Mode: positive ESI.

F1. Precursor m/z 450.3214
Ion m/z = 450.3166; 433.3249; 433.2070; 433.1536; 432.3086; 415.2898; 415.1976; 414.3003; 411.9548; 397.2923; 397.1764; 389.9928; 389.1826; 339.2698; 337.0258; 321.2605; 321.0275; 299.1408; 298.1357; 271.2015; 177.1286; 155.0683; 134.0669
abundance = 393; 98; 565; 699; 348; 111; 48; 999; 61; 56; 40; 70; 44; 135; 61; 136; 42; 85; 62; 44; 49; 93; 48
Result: [M+H]+ of C26H43NO5; best candidate, uncertain: glycodeoxycholic acid, CC(CCC(=O)NCC(=O)O)C1CCC2C3CCC4CC(O)CCC4(C)C3CC(O)C12C. Eluted at 0.5 min.

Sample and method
Organism: Rattus norvegicus
Material: plasma
Method: RP LC-QTOF
Dataset: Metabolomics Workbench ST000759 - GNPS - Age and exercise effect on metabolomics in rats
